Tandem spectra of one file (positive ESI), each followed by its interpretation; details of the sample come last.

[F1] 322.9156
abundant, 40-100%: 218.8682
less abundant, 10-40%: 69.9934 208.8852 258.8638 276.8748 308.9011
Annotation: Likely inorganic or metal-containing ion. The spectrum may be mixed. RT = 276 s Collision energy 32.

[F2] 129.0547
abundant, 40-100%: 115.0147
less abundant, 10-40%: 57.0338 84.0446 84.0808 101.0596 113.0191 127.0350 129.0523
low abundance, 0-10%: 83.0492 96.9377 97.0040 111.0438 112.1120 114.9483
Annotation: Fragments with one fitting formula: 101.0596 C5H9O2+, 84.0446 C4H6NO+, 83.0492 C5H7O+, 57.0338 C3H5O+. Commonly read as 84.0446 (glutamate or glutamine fragment), though other structures fit. The spectrum may be mixed. RT = 277 s Collision energy 32.

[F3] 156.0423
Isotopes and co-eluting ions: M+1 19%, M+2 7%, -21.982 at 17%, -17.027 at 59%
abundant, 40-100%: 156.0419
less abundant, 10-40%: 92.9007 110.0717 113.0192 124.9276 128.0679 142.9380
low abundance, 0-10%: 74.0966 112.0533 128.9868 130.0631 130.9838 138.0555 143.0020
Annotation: Neutral losses: CO2 to 112.0533. RT = 277 s Collision energy 32.

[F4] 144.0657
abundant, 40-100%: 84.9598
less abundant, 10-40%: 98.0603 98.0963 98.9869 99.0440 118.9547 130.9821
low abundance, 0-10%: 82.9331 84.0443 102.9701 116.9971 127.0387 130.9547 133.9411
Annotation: Tentative composition C6H10NO3+. Another ion of the same compound would help confirm this. Some main peaks are unassigned, so the spectrum may be mixed. The spectrum may be mixed. RT = 277 s Collision energy 32.

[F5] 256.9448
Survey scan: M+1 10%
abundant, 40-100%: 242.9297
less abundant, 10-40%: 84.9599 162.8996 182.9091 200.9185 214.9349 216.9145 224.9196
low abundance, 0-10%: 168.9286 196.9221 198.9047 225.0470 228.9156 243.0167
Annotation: Likely inorganic or metal-containing ion. RT = 278 s Collision energy 32.

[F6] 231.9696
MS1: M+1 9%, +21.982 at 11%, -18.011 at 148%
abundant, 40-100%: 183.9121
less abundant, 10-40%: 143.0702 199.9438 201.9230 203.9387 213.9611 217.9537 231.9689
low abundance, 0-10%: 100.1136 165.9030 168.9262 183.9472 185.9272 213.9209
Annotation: Likely inorganic or metal-containing ion. RT = 278 s Collision energy 32.

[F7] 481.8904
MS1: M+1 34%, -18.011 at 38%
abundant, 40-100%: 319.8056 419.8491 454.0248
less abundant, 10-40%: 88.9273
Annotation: Likely inorganic or metal-containing ion. RT = 278 s Collision energy 32.

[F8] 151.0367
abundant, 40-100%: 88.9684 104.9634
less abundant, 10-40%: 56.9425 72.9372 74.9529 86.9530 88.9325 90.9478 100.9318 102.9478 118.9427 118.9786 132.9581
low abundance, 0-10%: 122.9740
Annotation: Likely inorganic or metal-containing ion. The spectrum may be mixed. RT = 279 s Collision energy 32.

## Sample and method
Species: Homo sapiens
Acquired on: Thermo Q Exactive HF-X Orbitrap
Preparation in this study: Seminal plasma (50 µL) extracted with methanol containing tryptophan-d5, dried, reconstituted in water-methanol; reversed-phase UPLC HSS T3 C18, Q Exactive HF-X Orbitrap.
Material: NIST SRM 1950 blood plasma
Run type: standard
This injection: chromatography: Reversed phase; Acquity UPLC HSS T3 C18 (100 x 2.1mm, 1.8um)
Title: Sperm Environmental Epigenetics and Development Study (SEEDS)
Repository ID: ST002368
